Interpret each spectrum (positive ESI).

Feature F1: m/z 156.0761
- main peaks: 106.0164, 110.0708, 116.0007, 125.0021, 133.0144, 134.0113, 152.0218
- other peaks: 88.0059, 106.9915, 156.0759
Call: Ion C6H10N3O2+, likely [M+H]+ of C6H9N3O2; structure open. Much of the strong signal is not assigned to this ion. RT = 370 s

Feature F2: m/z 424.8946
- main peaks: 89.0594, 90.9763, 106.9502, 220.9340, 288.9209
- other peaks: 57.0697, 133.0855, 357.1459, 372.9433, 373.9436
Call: Reads as inorganic or metal-containing ion. RT = 371 s

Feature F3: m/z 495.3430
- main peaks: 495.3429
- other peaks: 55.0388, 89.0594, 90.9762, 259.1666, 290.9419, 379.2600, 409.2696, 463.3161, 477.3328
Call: Best ion formula, uncertain: C30H48NaO4+. RT = 370 s

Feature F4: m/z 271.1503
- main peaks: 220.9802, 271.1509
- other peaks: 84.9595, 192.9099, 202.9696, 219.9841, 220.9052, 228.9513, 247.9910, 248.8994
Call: Unknown. RT = 371 s

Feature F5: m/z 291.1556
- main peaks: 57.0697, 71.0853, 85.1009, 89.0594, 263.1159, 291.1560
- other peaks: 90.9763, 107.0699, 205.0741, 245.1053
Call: Candidate ion formulas, none certain: C15H24NaO4+ (62% of fragment height). Low-mass fragments fit 89.0594 C4H9O2+, 71.0853 C5H11+, 57.0697 C4H9+. Often a marker: 89.0594 (polyethylene glycol unit); isomers are possible. RT = 364 s

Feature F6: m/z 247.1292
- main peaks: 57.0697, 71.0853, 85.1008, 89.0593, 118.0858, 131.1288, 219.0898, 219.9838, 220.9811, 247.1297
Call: Low-mass fragments fit 131.1288 C5H15N4+, 118.0858 C5H12NO2+, 89.0593 C4H9O2+. Often a marker: 89.0593 (polyethylene glycol unit); isomers are possible. RT = 367 s

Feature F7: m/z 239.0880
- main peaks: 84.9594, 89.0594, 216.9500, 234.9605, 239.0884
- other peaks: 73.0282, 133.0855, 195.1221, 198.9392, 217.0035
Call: Best ion formula, uncertain: C10H16NaO5+. The call may need more than this one scan. Much of the strong signal is not assigned to this ion. RT = 368 s

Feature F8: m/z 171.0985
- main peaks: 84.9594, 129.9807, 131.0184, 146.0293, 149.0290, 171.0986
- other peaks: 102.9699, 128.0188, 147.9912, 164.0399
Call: Not annotated. RT = 365 s

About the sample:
Organism: Archangium primigenium
Instrument: Orbitrap Fusion
Sample metadata: method: Orbitrap Fusion
Data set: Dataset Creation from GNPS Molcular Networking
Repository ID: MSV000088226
